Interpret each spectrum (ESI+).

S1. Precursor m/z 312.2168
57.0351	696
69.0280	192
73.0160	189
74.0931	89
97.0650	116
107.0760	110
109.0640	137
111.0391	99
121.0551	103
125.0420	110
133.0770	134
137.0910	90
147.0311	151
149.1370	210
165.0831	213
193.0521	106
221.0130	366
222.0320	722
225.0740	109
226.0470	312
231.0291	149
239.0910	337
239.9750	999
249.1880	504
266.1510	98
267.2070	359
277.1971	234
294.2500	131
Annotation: Best ion formula, uncertain: C17H30NO4+. Much of the strong signal is not assigned to this ion. RT = 29.0 min

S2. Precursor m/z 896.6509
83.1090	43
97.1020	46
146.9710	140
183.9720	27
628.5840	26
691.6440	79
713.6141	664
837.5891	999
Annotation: Best ion formula, uncertain: C52H92NNaO7P+. This scan alone may not settle the call. Much of the strong signal is not assigned to this ion. RT = 29.0 min

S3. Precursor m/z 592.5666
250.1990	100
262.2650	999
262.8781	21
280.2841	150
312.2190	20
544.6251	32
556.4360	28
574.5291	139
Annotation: Tentative formulas, best first: C38H74NO3+ 0.32. RT = 29.0 min

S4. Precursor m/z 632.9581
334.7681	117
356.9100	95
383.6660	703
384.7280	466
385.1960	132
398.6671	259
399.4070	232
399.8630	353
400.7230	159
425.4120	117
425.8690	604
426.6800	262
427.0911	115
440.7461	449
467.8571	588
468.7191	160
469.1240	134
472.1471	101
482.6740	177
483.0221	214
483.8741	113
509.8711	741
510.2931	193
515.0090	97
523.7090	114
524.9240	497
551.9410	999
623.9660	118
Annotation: Reads as inorganic or metal-containing ion. RT = 29.0 min

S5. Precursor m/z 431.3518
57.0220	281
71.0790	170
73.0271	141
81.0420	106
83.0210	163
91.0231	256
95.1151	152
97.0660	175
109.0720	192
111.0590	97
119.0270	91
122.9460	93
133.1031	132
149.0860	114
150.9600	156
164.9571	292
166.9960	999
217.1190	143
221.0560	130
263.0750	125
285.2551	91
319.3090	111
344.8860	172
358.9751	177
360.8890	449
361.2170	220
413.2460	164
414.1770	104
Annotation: Best ion formula, uncertain: C28H47O3+. This scan alone may not settle the call. Much of the strong signal is not assigned to this ion. RT = 29.0 min

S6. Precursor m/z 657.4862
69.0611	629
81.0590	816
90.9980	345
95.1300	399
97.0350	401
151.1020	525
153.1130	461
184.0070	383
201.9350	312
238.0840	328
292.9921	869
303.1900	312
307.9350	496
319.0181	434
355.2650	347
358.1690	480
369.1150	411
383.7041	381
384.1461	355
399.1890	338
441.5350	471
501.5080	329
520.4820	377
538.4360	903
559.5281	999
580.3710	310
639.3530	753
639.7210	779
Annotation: Best ion formula, uncertain: C39H70KO5+. This ion alone may not settle the call. RT = 29.0 min

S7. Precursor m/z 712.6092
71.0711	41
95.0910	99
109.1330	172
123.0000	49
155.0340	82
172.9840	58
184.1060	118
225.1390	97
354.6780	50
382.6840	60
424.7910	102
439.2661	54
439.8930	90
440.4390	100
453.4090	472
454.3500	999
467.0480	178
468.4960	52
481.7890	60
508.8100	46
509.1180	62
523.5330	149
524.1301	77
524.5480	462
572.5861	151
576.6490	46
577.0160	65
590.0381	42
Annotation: Ion formula C42H82NO7+; adduct and structure open. This scan alone may not settle the call. RT = 29.0 min

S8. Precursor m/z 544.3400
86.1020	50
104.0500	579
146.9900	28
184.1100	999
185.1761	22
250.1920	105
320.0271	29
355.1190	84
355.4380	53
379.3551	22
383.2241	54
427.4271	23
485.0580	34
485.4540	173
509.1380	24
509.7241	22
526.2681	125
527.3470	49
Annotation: Best ion formula, uncertain: C28H51NO7P+. RT = 29.0 min.
Assigned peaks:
- m/z 104.0500 C7H6N+
- m/z 184.1100 C6H19NO3P+

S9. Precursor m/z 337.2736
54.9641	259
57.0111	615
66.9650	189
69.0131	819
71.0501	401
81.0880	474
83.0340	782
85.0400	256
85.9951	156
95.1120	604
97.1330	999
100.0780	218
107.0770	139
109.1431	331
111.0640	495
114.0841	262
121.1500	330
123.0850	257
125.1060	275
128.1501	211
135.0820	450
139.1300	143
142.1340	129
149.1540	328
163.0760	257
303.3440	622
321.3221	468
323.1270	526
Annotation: Best ion formula, uncertain: C21H37O3+. Much of the strong signal is not assigned to this ion. RT = 29.0 min

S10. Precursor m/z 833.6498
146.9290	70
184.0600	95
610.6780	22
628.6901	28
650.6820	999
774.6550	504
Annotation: Ion C47H91N2NaO6P+, likely [M+Na]+ of C47H91N2O6P; structure open. Likely class: Sphingolipids. This scan alone may not settle the call. RT = 29.0 min

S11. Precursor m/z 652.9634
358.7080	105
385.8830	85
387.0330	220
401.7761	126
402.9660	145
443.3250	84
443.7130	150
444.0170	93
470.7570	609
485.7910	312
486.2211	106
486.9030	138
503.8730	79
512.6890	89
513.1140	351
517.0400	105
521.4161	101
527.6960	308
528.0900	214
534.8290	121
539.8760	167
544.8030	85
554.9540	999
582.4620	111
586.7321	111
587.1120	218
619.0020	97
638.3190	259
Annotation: Reads as inorganic or metal-containing ion. RT = 29.0 min

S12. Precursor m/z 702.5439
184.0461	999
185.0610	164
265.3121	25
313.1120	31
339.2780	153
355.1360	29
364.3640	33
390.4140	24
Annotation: Best ion formula, uncertain: C39H77NO7P+. This scan alone may not settle the call. RT = 29.0 min

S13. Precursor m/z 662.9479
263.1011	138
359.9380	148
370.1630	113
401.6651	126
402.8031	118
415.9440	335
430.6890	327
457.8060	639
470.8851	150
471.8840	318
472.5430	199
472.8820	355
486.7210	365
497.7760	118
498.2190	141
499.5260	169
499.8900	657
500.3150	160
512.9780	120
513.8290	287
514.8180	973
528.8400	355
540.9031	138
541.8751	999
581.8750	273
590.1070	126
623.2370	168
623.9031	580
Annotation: Reads as inorganic or metal-containing ion. RT = 29.0 min

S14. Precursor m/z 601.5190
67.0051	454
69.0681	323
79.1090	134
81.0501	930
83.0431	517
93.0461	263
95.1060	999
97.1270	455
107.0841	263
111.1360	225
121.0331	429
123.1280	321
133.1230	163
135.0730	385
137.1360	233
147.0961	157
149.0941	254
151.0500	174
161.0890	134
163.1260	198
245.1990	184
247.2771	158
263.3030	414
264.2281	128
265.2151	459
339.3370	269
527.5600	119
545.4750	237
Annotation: Best ion formula, uncertain: C39H69O4+. RT = 29.0 min

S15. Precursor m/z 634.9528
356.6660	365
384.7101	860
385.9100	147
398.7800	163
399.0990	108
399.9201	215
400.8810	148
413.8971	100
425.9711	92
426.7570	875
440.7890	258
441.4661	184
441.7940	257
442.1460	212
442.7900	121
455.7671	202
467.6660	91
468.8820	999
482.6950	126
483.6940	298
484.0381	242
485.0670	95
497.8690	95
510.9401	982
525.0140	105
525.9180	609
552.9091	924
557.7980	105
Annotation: Reads as inorganic or metal-containing ion. RT = 29.0 min

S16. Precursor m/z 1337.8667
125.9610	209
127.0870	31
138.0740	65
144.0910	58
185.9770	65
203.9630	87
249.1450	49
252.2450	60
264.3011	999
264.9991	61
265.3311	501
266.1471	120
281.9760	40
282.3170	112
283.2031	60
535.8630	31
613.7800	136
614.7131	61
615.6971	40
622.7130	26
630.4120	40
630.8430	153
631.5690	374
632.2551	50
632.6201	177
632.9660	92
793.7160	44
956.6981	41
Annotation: Ion formula C68H125N2O23+; adduct and structure open. This scan alone may not settle the call. Much of the strong signal is not assigned to this ion. RT = 29.0 min

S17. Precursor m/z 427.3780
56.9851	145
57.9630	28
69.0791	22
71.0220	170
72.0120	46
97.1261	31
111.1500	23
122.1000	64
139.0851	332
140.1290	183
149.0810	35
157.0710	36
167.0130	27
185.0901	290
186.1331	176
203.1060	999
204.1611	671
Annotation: Best ion formula, uncertain: C26H51O4+. Much of the strong signal is not assigned to this ion. RT = 29.1 min

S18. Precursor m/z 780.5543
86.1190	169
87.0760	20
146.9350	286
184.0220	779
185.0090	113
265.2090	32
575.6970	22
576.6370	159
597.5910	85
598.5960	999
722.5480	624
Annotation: Best ion formula, uncertain: C44H79NO8P+. RT = 29.1 min

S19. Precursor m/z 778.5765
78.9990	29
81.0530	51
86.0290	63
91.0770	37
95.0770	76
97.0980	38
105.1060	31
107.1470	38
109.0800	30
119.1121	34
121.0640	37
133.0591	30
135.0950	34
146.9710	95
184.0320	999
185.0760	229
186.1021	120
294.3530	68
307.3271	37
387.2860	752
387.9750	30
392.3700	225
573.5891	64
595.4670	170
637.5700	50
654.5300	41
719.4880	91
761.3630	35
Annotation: Best ion formula, uncertain: C45H81NO7P+. This scan alone may not settle the call. RT = 29.1 min

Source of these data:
Source: Homo sapiens
Mass spectrometer: Orbitrap Eclipse
Method: MS/MS in quadrupole linear ion trap
Material: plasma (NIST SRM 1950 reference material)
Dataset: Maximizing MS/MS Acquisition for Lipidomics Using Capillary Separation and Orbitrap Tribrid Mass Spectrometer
